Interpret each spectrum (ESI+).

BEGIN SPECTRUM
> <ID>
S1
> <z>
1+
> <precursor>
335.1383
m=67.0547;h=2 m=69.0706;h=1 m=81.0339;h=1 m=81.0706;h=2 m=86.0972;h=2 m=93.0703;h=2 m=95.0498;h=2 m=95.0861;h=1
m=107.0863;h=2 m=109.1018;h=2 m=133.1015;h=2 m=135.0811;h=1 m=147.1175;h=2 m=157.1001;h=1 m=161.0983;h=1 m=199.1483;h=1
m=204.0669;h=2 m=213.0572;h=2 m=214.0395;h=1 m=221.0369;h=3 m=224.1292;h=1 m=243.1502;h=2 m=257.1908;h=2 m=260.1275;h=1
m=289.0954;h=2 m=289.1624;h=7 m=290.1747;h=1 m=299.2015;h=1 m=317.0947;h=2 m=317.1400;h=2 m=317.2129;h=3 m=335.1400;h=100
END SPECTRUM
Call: Fragments with one fitting formula: 147.1175 C11H15+, 135.0811 C9H11O+, 133.1015 C10H13+, 109.1018 C8H13+, 107.0863 C8H11+, 95.0861 C7H11+, 95.0498 C6H7O+, 93.0703 C7H9+, 86.0972 C5H12N+, 81.0706 C6H9+, 81.0339 C5H5O+, 69.0706 C5H9+, 67.0547 C5H7+. Possible markers: 86.0972 (leucine or isoleucine immonium). Retention 11.5 min.

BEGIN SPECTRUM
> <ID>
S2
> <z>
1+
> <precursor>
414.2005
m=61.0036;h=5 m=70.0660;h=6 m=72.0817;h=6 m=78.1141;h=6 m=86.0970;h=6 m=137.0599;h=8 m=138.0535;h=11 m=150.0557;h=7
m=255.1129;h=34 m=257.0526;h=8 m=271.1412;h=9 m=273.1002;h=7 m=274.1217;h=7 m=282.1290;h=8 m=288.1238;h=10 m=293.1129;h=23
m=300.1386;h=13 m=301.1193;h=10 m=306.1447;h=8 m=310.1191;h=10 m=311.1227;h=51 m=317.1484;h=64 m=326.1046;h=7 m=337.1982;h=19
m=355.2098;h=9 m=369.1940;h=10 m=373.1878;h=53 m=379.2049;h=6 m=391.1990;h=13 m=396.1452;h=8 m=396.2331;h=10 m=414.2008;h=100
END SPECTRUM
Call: Fragments with one fitting formula: 86.0970 C5H12N+, 72.0817 C4H10N+, 70.0660 C4H8N+. Retention 11.6 min.

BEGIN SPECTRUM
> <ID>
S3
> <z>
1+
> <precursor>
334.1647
m=60.9568;h=4 m=69.0706;h=6(C5H9+) m=74.9094;h=4 m=81.0706;h=5(C6H9+) m=86.0969;h=4(C5H12N+) m=121.0295;h=5(C7H5O2+) m=125.0239;h=12(C6H5O3+) m=134.0610;h=5(C8H8NO+)
m=135.0801;h=5(C9H11O+) m=149.0959;h=9(C10H13O+) m=164.1073;h=13(C10H14NO+) m=176.1074;h=5(C11H14NO+) m=177.0920;h=5(C11H13O2+) m=208.0988;h=5 m=220.0599;h=8 m=232.0597;h=6
m=243.1508;h=7 m=246.1121;h=6 m=260.1282;h=18 m=270.1086;h=8 m=271.0621;h=5 m=288.1248;h=16(C16H18NO4+) m=288.1601;h=100(C17H22NO3+) m=289.1593;h=7
m=306.1132;h=12 m=306.1497;h=8 m=316.0760;h=9 m=316.1593;h=27 m=334.1636;h=15(C18H24NO5+ precursor)
END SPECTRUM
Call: C18H24NO5+; most likely C18H23NO5 as [M+H]+. No structure assigned. (p = 0.81). Retention 11.6 min.

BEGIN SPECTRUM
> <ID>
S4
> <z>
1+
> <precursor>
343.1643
m=57.0703;h=7(C4H9+) m=67.0551;h=10(C5H7+) m=69.0701;h=8(C5H9+) m=70.0661;h=14(C4H8N+) m=71.0861;h=6(C5H11+) m=81.0343;h=10(C5H5O+) m=81.0705;h=9(C6H9+) m=95.0856;h=7(C7H11+)
m=121.0295;h=10(C7H5O2+) m=136.0758;h=7(C8H10NO+) m=136.0993;h=13(C8H12N2+•) m=137.1078;h=13(C8H13N2+) m=168.1022;h=13(C9H14NO2+) m=173.0974;h=9(C12H13O+) m=177.0547;h=10(C10H9O3+) m=178.0859;h=9
m=181.0490;h=11 m=182.0972;h=9(C13H12N+) m=197.0598;h=14(C13H9O2+) m=217.0845;h=8 m=225.1035;h=11(C14H13N2O+) m=228.1018;h=25 m=241.0981;h=37(C14H13N2O2+) m=256.0605;h=10
m=283.1086;h=100(C16H15N2O3+) m=283.1425;h=6 m=297.1612;h=18(C18H21N2O2+) m=300.1214;h=11 m=307.0993;h=7 m=315.1360;h=8(C17H19N2O4+) m=325.0742;h=8 m=325.1171;h=15
m=325.1554;h=26(C19H21N2O3+)
END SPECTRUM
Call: Ion formula probably C19H23N2O4+. (p = 0.57). Retention 11.6 min.

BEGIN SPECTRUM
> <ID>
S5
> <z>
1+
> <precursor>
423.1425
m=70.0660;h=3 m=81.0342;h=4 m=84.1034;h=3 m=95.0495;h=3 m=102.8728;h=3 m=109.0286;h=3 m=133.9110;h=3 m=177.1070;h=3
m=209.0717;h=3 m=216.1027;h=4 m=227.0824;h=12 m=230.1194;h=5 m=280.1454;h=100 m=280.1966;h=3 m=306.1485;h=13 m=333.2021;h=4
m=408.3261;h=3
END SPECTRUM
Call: Formula candidates: C18H24N4O6P+ 0.10. Retention 11.6 min.

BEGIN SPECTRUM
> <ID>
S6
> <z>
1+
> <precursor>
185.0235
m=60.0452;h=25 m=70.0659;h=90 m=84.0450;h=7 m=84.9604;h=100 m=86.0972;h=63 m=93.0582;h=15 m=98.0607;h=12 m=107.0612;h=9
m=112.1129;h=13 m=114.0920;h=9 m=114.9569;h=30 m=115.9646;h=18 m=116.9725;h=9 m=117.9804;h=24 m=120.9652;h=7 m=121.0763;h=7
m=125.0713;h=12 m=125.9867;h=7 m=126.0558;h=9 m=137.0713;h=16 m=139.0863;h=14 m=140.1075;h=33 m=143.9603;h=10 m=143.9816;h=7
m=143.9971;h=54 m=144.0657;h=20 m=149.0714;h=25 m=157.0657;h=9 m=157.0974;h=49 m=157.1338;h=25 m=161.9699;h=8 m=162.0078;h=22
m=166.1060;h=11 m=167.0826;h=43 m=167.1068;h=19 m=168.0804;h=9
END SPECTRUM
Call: Fragments with one fitting formula: 60.0452 C2H6NO+. Retention 11.6 min.

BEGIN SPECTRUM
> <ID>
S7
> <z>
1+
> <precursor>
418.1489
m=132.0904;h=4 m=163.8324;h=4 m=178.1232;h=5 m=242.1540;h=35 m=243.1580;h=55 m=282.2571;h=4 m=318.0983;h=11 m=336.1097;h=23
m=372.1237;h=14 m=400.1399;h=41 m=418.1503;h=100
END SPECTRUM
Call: Mass differences fit H2O to 400.1399. Retention 11.6 min.

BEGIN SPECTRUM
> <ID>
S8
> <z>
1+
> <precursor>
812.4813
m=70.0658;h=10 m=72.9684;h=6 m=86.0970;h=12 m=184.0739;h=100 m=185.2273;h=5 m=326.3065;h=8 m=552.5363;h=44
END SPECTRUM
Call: Fragments with one fitting formula: 86.0970 C5H12N+, 70.0658 C4H8N+. Retention 11.6 min.

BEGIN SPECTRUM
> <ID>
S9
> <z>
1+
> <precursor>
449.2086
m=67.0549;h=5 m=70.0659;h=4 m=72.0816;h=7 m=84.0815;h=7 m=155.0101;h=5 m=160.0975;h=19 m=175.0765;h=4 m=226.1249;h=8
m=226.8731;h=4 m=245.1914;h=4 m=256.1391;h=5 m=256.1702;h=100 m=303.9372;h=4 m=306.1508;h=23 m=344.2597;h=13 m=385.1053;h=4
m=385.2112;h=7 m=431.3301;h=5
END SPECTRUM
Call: Fragments with one fitting formula: 160.0975 C7H14NO3+, 84.0815 C5H10N+, 72.0816 C4H10N+. Retention 11.7 min.

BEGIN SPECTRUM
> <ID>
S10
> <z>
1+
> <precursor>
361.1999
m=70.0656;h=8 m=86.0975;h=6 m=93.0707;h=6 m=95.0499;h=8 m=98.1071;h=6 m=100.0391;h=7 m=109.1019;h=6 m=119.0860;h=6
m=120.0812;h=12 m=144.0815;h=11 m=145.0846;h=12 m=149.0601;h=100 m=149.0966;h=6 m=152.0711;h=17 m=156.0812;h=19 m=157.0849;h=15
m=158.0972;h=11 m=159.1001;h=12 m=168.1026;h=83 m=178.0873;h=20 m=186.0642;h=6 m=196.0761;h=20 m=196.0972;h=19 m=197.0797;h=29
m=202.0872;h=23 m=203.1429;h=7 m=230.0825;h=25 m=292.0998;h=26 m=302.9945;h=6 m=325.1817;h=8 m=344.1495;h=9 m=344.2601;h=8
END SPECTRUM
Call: Fragments with one fitting formula: 158.0972 C11H12N+, 156.0812 C11H10N+, 152.0711 C8H10NO2+, 149.0966 C10H13O+, 144.0815 C10H10N+, 120.0812 C8H10N+, 119.0860 C9H11+, 109.1019 C8H13+, 95.0499 C6H7O+, 93.0707 C7H9+, 70.0656 C4H8N+. Retention 11.7 min.

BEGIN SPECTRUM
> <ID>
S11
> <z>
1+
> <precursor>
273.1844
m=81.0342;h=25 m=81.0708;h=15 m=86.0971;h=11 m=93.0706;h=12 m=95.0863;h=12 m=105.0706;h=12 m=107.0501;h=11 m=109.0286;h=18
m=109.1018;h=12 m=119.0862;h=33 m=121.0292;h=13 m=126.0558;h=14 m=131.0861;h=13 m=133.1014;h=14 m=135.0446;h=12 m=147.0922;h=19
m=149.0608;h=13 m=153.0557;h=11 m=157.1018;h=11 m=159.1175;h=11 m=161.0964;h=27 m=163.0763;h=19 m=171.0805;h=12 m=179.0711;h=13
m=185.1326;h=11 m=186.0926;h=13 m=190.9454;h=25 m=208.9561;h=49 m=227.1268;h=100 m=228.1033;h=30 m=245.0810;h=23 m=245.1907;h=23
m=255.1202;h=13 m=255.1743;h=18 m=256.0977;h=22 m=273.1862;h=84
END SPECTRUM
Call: Mass differences fit H2O to 255.1743, CO to 245.1907. Fragments with one fitting formula: 159.1175 C12H15+, 157.1018 C12H13+, 133.1014 C10H13+, 131.0861 C10H11+, 119.0862 C9H11+, 109.1018 C8H13+, 109.0286 C6H5O2+, 107.0501 C7H7O+, 105.0706 C8H9+, 95.0863 C7H11+, 93.0706 C7H9+, 86.0971 C5H12N+, 81.0708 C6H9+, 81.0342 C5H5O+. Retention 11.7 min.

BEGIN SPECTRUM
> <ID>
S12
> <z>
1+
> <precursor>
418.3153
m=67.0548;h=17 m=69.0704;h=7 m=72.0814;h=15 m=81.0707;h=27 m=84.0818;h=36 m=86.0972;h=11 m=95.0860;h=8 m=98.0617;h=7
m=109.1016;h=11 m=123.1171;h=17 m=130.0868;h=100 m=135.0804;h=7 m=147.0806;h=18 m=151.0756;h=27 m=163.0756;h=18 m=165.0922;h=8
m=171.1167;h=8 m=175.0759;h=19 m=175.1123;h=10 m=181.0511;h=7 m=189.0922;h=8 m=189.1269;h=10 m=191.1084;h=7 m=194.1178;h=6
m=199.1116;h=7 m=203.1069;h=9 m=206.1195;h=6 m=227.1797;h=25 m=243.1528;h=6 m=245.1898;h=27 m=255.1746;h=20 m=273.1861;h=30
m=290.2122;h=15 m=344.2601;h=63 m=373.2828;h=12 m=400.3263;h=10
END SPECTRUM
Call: Formula candidates: C22H44NO6+ 0.61. If C22H44NO6+: main product ions: 227.1797 C17H23+, 203.1069 C13H15O2+, 194.1178 C11H16NO2+, 191.1084 C12H15O2+, 189.0922 C12H13O2+, 181.0511 C9H9O4+, 175.1123 C12H15O+, 175.0759 C11H11O2+, 171.1167 C13H15+, 165.0922 C10H13O2+, 163.0756 C10H11O2+, 151.0756 C9H11O2+, 147.0806 C10H11O+, 135.0804 C9H11O+, 123.1171 C9H15+, 109.1016 C8H13+, 95.0860 C7H11+, 81.0707 C6H9+, 69.0704 C5H9+, 67.0548 C5H7+. Retention 11.7 min.

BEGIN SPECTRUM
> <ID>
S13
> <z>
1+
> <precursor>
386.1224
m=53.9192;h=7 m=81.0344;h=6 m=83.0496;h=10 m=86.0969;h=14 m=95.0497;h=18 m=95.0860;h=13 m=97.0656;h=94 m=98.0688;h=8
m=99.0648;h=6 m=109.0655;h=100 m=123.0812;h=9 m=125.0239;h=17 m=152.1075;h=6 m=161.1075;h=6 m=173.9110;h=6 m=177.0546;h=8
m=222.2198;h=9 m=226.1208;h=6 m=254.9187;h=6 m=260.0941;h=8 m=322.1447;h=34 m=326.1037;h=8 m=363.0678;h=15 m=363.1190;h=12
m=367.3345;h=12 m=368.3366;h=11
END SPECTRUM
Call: Fragments with one fitting formula: 161.1075 C10H13N2+, 152.1075 C9H14NO+, 125.0239 C6H5O3+, 123.0812 C8H11O+, 109.0655 C7H9O+, 97.0656 C6H9O+, 95.0860 C7H11+, 95.0497 C6H7O+, 86.0969 C5H12N+, 83.0496 C5H7O+, 81.0344 C5H5O+. Formula candidates: C20H20NO7+ 0.28; C14H21N5O6P+ 0.10. Retention 11.8 min.

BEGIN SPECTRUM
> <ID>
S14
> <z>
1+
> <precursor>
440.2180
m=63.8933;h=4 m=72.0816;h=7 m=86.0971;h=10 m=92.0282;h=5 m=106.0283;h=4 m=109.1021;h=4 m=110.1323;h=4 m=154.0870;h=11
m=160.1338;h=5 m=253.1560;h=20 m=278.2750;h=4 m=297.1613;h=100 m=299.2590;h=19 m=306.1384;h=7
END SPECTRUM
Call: Ion formula probably C24H35KNO4+. This ion alone may not settle the call. Retention 11.8 min.

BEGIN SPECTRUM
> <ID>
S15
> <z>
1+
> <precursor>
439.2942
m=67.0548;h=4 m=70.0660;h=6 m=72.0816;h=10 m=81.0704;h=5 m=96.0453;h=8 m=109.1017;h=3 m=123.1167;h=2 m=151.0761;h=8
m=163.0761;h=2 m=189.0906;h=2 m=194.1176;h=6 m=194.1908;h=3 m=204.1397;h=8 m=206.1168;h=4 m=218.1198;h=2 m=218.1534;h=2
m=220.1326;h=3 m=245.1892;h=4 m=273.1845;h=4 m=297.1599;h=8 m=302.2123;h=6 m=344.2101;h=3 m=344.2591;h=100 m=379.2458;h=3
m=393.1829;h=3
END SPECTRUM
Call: Fragments with one fitting formula: 96.0453 C5H6NO+, 81.0704 C6H9+, 72.0816 C4H10N+, 70.0660 C4H8N+. Retention 11.9 min.

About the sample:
Source given for the study: cereal vinegar sediment (food)
MS platform: Q Exactive HF-X
Study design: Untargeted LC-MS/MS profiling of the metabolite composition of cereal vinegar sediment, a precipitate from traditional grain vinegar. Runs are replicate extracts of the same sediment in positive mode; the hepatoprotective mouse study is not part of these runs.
Material: cereal vinegar sediment
Method: positive mode, HSS T3, Q Exactive HF-X
Extract: 80% methanol
Title: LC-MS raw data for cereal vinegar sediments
